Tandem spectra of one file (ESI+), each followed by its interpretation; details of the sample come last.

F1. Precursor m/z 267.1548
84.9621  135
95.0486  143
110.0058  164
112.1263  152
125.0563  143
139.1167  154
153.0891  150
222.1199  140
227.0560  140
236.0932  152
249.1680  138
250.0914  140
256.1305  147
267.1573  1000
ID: Tentative composition C15H23O4+. A better scan would help confirm this. Some main peaks are unassigned, so the spectrum may be mixed. Retention 3.5 min.

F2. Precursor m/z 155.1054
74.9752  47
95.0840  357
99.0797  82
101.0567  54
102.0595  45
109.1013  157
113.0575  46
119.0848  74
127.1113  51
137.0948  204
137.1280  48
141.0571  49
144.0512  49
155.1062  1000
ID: Likely formula C9H14O2 ([M+H]+, ion C9H15O2+). A better scan would help confirm this. Retention 3.6 min.
Candidates for C9H14O2 [M+H]+, with the chance of each: 0.11 5-pent-1-enyloxolan-2-one, CCCC=CC1CCC(=O)O1 | 0.03 5-(3-methylbut-1-enyl)oxolan-2-one, CC(C)C=CC1CCC(=O)O1 | 0.86 something else
Assigned peaks: 155.1062: C9H15O2+ (precursor) | 137.0948: C9H13O+ | 127.1113: C8H15O+ | 119.0848: C9H11+ | 109.1013: C8H13+ | 99.0797: C6H11O+ | 95.0840: C7H11+

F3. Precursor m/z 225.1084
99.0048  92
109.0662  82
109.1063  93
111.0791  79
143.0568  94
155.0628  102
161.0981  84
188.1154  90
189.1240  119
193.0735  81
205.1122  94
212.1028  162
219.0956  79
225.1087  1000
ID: Composition C10H18NaO4+; not identified further. This ion alone may not settle the call. Retention 3.6 min.

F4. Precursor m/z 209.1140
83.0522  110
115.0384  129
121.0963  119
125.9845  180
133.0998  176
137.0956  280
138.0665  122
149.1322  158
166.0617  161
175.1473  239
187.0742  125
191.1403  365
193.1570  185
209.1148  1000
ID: Tentative composition C12H17O3+. A better scan would help confirm this. Retention 3.6 min.

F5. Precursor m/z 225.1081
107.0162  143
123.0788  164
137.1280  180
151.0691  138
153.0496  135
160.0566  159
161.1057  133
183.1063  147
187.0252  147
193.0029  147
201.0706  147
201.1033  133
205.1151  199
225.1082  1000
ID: Composition C10H18NaO4+; not identified further. This ion alone may not settle the call. Some main peaks are unassigned, so the spectrum may be mixed. Retention 3.6 min.

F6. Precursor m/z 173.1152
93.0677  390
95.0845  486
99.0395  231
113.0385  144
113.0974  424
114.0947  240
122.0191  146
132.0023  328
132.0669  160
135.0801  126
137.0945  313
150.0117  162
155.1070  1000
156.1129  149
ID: Tentative composition C9H17O3+. Retention 3.6 min.

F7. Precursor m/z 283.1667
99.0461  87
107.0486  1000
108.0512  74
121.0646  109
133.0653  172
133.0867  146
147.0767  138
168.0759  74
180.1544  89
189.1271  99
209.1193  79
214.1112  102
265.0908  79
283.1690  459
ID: Tentative composition C19H23O2+. Retention 3.7 min.
Assigned peaks: 283.1690: C19H23O2+ (precursor) | 189.1271: C13H17O+ | 133.0653: C9H9O+ | 121.0646: C8H9O+ | 107.0486: C7H7O+

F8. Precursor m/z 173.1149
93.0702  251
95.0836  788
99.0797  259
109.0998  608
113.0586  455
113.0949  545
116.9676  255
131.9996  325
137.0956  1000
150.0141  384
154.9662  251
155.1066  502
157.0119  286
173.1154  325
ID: Tentative composition C9H17O3+. A better scan would help confirm this. Retention 3.7 min.
Assigned peaks: 173.1154: C9H17O3+ (precursor) | 155.1066: C9H15O2+ | 137.0956: C9H13O+ | 113.0949: C7H13O+ | 113.0586: C6H9O2+ | 109.0998: C8H13+ | 99.0797: C6H11O+ | 95.0836: C7H11+ | 93.0702: C7H9+

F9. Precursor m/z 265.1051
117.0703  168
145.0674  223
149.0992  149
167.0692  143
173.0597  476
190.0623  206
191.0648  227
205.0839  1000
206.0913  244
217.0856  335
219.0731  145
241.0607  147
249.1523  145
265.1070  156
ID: Tentative composition C14H17O5+. A better scan would help confirm this. Retention 3.7 min.
Assigned peaks: 265.1070: C14H17O5+ (precursor) | 217.0856: C13H13O3+ | 205.0839: C12H13O3+ | 173.0597: C11H9O2+ | 167.0692: C9H11O3+ | 117.0703: C9H9+

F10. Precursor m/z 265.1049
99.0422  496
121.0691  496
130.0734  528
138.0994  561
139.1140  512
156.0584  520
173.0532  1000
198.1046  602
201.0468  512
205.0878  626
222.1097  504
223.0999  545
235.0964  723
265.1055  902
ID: Composition C14H17O5+; not identified further. A better scan would help confirm this. Some main peaks are unassigned, so the spectrum may be mixed. Retention 3.7 min.

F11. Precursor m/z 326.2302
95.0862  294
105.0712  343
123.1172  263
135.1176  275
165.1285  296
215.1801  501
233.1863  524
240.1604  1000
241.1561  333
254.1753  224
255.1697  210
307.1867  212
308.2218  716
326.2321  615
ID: Tentative composition C18H32NO4+. Retention 3.8 min.
Assigned peaks: 326.2321: C18H32NO4+ (precursor) | 308.2218: C18H30NO3+ | 254.1753: C14H24NO3+ | 241.1561: C17H21O+ | 240.1604: C13H22NO3+ | 215.1801: C16H23+ | 165.1285: C11H17O+ | 135.1176: C10H15+ | 123.1172: C9H15+ | 105.0712: C8H9+ | 95.0862: C7H11+

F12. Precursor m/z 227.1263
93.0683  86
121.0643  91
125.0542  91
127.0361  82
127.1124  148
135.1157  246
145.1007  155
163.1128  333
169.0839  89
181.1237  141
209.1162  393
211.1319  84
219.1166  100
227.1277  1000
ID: Tentative composition C12H19O4+. Retention 3.8 min.

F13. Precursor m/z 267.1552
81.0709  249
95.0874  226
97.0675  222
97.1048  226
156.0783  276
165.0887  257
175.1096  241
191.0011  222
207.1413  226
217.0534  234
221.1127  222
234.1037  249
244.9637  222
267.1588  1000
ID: Tentative composition C15H23O4+. A better scan would help confirm this. Some main peaks are unassigned, so the spectrum may be mixed. Retention 3.8 min.

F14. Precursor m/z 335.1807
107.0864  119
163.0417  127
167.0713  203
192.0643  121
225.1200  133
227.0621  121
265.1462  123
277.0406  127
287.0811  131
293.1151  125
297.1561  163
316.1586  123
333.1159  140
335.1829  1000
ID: Tentative composition C17H28NaO5+. This spectrum alone may not be enough to confirm it. Some main peaks are unassigned, so the spectrum may be mixed. Retention 3.8 min.

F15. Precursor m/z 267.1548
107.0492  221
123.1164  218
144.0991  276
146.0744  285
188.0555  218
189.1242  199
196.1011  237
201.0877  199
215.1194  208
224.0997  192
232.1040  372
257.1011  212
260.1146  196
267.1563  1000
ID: Tentative composition C15H23O4+. A better scan would help confirm this. Some main peaks are unassigned, so the spectrum may be mixed. Retention 3.8 min.

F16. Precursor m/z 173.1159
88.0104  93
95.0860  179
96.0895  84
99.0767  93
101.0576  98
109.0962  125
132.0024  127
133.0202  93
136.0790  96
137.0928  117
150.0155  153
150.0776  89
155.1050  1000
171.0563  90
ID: Tentative composition C9H17O3+. Retention 3.9 min.
Assigned peaks: 155.1050: C9H15O2+ | 95.0860: C7H11+

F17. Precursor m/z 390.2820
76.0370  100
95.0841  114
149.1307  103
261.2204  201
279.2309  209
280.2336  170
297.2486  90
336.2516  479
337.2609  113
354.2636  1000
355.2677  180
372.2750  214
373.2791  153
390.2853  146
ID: Likely formula C20H39NO6 ([M+H]+, ion C20H40NO6+). Retention 3.9 min.
Candidates for C20H39NO6 [M+H]+, with the chance of each: 0.15 O=C(O)CNC(=O)CCCCCCCC(O)C(O)CCCCCCCCO (in silico) | 0.03 CCCCCCC(O)CC(O)C(O)CCCCCCCC(=O)NCC(=O)O (in silico) | 0.82 something else
Assigned peaks: 390.2853: C20H40NO6+ (precursor) | 372.2750: C20H38NO5+ | 354.2636: C20H36NO4+ | 336.2516: C20H34NO3+ | 279.2309: C18H31O2+ | 261.2204: C18H29O+ | 149.1307: C11H17+ | 95.0841: C7H11+

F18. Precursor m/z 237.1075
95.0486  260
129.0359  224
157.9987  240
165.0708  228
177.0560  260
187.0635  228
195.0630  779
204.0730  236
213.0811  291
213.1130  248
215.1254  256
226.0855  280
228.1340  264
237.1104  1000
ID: Tentative composition C11H18NaO4+. This ion alone may not settle the call. Some main peaks are unassigned, so the spectrum may be mixed. Retention 3.9 min.

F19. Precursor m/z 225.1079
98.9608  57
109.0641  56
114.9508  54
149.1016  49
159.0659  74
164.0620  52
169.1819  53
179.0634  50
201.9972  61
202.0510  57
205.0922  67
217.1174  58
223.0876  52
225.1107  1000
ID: Tentative composition C10H18NaO4+. This ion alone may not settle the call. Retention 4.0 min.

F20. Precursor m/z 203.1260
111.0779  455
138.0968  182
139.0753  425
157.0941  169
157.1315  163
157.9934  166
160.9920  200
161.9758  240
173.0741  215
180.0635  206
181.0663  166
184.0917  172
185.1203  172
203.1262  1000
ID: Tentative composition C10H19O4+. A better scan would help confirm this. Some main peaks are unassigned, so the spectrum may be mixed. Retention 4.0 min.

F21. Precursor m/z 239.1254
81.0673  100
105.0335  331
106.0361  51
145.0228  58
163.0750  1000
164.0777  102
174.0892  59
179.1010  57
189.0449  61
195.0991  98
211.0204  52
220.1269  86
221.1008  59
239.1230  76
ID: Likely formula C13H18O4 ([M+H]+, ion C13H19O4+). A better scan would help confirm this. Retention 4.1 min.
Candidates for C13H18O4 [M+H]+, with the chance of each: 0.30 1-(2-hydroxypropoxy)propan-2-yl benzoate, CC(O)COCC(C)OC(=O)c1ccccc1 | 0.11 3-(3-hydroxypropoxy)propyl benzoate, O=C(OCCCOCCCO)c1ccccc1 | 0.05 2-(2-hydroxypropoxy)propyl benzoate, CC(O)COC(C)COC(=O)c1ccccc1 | 0.05 1-(1-hydroxypropan-2-yloxy)propan-2-yl benzoate, CC(CO)OCC(C)OC(=O)c1ccccc1 | 0.03 2-(1-hydroxypropan-2-yloxy)propyl benzoate, CC(CO)OC(C)COC(=O)c1ccccc1 | 0.46 something else
Assigned peaks: 195.0991: C11H15O3+ | 163.0750: C10H11O2+ | 105.0335: C7H5O+

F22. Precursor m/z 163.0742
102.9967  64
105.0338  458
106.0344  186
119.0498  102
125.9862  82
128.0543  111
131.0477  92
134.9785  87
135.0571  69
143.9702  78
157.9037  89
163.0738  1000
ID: Composition C10H11O2+; not identified further. A better scan would help confirm this. Retention 4.1 min.

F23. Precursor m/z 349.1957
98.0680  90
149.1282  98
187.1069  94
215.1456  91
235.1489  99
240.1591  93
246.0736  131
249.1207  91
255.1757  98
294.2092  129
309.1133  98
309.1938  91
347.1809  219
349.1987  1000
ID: Tentative composition C18H30NaO5+. This ion alone may not settle the call. Retention 4.1 min.

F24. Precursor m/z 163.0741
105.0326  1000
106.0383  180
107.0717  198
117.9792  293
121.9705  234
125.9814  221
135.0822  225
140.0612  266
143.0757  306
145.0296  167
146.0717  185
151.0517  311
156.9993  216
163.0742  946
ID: Composition C10H11O2+; not identified further. A better scan would help confirm this. Retention 4.1 min.

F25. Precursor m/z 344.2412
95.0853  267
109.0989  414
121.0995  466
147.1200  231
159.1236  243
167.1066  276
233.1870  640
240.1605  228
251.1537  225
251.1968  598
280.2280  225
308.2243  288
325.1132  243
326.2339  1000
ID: Tentative composition C18H34NO5+. Retention 4.1 min.

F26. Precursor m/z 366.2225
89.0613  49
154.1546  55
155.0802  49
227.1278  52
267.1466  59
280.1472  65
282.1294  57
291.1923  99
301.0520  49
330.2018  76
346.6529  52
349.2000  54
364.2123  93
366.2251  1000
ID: Tentative composition C18H33NNaO5+. This ion alone may not settle the call. Retention 4.1 min.
Assigned peaks: 366.2251: C18H33NNaO5+ (precursor) | 349.2000: C18H30NaO5+ | 291.1923: C16H28NaO3+ | 282.1294: C12H21NNaO5+

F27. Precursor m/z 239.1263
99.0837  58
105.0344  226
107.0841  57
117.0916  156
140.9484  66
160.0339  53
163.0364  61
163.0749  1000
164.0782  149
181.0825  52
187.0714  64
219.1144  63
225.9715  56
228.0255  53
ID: Tentative composition C13H19O4+. Retention 4.1 min.
Candidates for C13H18O4 [M+H]+, with the chance of each: 0.38 1-(2-hydroxypropoxy)propan-2-yl benzoate, CC(O)COCC(C)OC(=O)c1ccccc1 | 0.07 1-(1-hydroxypropan-2-yloxy)propan-2-yl benzoate, CC(CO)OCC(C)OC(=O)c1ccccc1 | 0.55 something else
Assigned peaks: 163.0749: C10H11O2+ | 117.0916: C6H13O2+ | 107.0841: C8H11+ | 105.0344: C7H5O+

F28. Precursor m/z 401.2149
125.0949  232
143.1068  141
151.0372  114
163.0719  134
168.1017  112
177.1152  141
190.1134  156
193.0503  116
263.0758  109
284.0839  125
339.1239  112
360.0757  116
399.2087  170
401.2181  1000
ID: Tentative composition C20H33O8+. This ion alone may not settle the call. Retention 4.1 min.

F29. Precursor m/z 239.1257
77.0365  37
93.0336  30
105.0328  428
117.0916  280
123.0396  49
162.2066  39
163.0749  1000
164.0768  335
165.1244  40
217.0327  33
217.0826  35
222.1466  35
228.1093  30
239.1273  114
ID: Likely formula C13H18O4 ([M+H]+, ion C13H19O4+). Likely class: Benzene and substituted derivatives. A better scan would help confirm this. Retention 4.2 min.
Candidates for C13H18O4 [M+H]+, with the chance of each: 0.16 1-(2-hydroxypropoxy)propan-2-yl benzoate, CC(O)COCC(C)OC(=O)c1ccccc1 | 0.07 1-(1-hydroxypropan-2-yloxy)propan-2-yl benzoate, CC(CO)OCC(C)OC(=O)c1ccccc1 | 0.07 2-(2-hydroxypropoxy)propyl benzoate, CC(O)COC(C)COC(=O)c1ccccc1 | 0.05 3-(3-hydroxypropoxy)propyl benzoate, O=C(OCCCOCCCO)c1ccccc1 | 0.04 2-(1-hydroxypropan-2-yloxy)propyl benzoate, CC(CO)OC(C)COC(=O)c1ccccc1 | 0.61 something else
Assigned peaks: 239.1273: C13H19O4+ (precursor) | 163.0749: C10H11O2+ | 117.0916: C6H13O2+ | 105.0328: C7H5O+

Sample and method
Organism or sample type: Homo sapiens
MS platform: maXis
Method: maXis Impact, ESI positive
Material: hand skin swab
Extract: ethanol-water (1:1)
Time: 4 months after first collection (Time2)
Study: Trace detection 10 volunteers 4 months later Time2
